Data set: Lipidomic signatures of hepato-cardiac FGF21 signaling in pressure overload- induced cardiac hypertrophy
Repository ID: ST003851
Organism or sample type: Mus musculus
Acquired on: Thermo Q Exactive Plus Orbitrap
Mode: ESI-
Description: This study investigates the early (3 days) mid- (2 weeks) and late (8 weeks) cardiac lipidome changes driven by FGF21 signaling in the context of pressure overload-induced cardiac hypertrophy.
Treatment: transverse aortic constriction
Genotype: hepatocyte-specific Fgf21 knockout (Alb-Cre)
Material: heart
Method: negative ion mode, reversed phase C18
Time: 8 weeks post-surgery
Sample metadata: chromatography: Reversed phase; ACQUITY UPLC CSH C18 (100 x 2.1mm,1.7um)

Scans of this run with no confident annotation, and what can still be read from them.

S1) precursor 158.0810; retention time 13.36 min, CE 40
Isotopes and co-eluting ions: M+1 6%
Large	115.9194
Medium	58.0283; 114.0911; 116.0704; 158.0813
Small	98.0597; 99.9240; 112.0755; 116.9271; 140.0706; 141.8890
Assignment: Neutral losses: C2H2O to 116.0704, CO2 to 114.0911. No confident formula. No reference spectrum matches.

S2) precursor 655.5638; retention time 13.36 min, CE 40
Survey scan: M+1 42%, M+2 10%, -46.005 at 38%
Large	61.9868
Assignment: Ion formula probably C38H75N2O6-. This ion alone may not settle the call. Some main peaks are unassigned, so the spectrum may be mixed.

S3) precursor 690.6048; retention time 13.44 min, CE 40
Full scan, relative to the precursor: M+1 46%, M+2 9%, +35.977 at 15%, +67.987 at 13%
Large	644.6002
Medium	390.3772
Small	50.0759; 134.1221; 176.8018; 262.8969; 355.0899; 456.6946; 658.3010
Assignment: Ion formula probably C43H80NO5-.

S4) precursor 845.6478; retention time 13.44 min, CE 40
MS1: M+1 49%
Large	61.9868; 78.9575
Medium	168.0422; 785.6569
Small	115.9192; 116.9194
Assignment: Ion formula probably C47H91NO9P-. What was isolated is the M+1 isotope of that ion.

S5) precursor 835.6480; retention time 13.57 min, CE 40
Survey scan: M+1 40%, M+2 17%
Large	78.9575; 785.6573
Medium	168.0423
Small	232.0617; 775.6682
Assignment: Ion formula probably C46H93ClN2O6P-. Some main peaks are unassigned, so the spectrum may be mixed.

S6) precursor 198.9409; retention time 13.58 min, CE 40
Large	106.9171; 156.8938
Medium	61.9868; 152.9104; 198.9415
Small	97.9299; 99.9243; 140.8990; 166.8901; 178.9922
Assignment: Reads as inorganic or metal-containing ion.

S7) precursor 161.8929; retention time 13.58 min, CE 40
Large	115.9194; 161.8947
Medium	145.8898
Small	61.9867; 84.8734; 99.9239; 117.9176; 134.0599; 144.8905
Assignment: Reads as inorganic or metal-containing ion. The spectrum may be mixed.

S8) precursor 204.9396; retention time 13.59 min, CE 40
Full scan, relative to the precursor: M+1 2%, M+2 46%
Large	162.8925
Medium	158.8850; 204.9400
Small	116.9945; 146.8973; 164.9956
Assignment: Reads as inorganic or metal-containing ion.

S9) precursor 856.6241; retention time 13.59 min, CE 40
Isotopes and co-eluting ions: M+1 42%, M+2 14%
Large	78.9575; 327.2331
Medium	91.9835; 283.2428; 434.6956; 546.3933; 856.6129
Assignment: Tentatively the lipid PE O-46:8 (C51H88NO7P, [M-H]-).
Assigned peaks: 283.2428 C21H31-; 327.2331 C22H31O2-; 856.6129 precursor

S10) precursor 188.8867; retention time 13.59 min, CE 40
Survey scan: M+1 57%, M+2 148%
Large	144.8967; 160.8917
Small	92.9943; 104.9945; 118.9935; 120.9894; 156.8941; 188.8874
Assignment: Reads as inorganic or metal-containing ion.

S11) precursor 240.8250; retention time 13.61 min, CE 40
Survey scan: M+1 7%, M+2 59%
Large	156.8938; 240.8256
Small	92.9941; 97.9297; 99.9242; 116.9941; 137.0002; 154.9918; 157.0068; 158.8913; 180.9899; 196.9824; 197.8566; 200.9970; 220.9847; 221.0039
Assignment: Reads as inorganic or metal-containing ion.

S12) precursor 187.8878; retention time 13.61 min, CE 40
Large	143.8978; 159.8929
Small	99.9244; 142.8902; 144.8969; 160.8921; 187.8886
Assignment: Reads as inorganic or metal-containing ion.

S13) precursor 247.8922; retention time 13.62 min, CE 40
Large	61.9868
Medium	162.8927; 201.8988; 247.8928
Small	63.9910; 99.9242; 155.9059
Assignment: Reads as inorganic or metal-containing ion. This scan alone may not settle the call.

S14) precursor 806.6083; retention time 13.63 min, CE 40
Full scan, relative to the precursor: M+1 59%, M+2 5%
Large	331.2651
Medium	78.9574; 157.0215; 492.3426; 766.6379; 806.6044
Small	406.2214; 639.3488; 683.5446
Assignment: C47H85NO7P-; most likely C47H86NO7P as [M-H]-. No structure assigned. Likely class: Glycerophospholipids. This scan alone may not settle the call.

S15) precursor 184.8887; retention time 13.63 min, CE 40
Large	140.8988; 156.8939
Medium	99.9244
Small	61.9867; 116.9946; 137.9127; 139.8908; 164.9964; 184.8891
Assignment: Reads as inorganic or metal-containing ion.

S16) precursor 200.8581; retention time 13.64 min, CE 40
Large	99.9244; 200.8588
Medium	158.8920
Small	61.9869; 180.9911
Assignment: Reads as inorganic or metal-containing ion.
